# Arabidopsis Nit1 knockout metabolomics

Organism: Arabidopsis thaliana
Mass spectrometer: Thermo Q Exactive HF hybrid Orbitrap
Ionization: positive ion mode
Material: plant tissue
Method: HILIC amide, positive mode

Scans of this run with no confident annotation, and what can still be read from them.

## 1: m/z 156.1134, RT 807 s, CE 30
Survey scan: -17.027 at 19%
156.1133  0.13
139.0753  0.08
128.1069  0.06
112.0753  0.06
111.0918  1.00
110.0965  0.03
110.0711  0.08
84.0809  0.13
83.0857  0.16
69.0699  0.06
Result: Ion C7H14N3O+, likely [M+H]+ of C7H13N3O; structure open. Class: Carboxylic acids and derivatives. Estimated probability 0.72.
Peaks:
  69.0699 C5H9+ loss of C2H5N3O
  83.0857 C6H11+ loss of CH3N3O
  84.0809 C5H10N+ loss of C2H4N2O
  110.0711 C5H8N3+ loss of C2H6O
  111.0918 C6H11N2+ loss of CH3NO
  112.0753 C6H10NO+ loss of CH4N2
  156.1133 precursor

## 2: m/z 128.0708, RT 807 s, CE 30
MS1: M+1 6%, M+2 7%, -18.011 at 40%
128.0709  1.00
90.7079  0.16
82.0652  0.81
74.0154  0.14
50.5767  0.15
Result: Composition C6H10NO2+; not identified further. This scan alone may not settle the call. Estimated probability 0.96.
Peaks:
  82.0652 C5H8N+ loss of CH2O2
  128.0709 precursor

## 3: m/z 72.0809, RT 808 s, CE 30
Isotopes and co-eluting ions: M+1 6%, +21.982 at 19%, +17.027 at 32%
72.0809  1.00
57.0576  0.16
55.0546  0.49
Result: Composition C4H10N+; not identified further. Possibly formed in the source. Estimated probability 1.00.
Peaks:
  55.0546 C4H7+ loss of NH3
  72.0809 precursor

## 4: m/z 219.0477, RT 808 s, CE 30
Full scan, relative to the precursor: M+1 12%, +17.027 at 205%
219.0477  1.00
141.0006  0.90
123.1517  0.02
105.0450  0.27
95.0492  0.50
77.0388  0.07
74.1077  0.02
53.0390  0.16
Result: Likely Diphenylsulfone, O=S(=O)(c1ccccc1)c1ccccc1 (C12H10O2S, [M+H]+). Class: Benzene and substituted derivatives. Estimated probability 0.90.
Chance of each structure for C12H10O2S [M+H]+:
  Diphenylsulfone, O=S(=O)(c1ccccc1)c1ccccc1: 90%
  not listed: 10%
Peaks:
  53.0390 C4H5+
  77.0388 C6H5+ phenyl
  95.0492 C6H7O+
  141.0006 C6H5O2S+ from *S(=O)(=O)c1ccccc1
  219.0477 precursor

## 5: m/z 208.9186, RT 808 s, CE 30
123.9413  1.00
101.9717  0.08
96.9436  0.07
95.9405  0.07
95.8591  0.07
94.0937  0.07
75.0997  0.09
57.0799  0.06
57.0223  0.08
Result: Likely inorganic or metal-containing ion. Estimated probability 0.65.

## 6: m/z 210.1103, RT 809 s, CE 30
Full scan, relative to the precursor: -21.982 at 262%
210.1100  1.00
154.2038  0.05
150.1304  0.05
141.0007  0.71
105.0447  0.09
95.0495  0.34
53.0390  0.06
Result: Composition C9H17NNaO3+; not identified further. This ion alone may not settle the call.

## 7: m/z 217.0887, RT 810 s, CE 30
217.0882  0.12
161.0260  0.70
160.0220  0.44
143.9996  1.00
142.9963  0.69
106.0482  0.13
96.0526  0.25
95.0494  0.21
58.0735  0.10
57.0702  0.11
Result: Reads as magnesium adduct ion (MgC4H16N3O4Na+). Estimated probability 0.55.

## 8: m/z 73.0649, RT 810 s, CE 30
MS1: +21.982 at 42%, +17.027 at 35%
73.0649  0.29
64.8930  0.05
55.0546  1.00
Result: Composition C4H9O+; not identified further. This scan alone may not settle the call. Estimated probability 0.98.
Chance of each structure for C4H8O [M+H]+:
  2-methylpropanal, CC(C)C=O: 13%
  Butanone, CCC(C)=O: 7%
  Butanal, CCCC=O: 3%
  not listed: 77%
Peaks:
  55.0546 C4H7+ loss of H2O
  73.0649 precursor
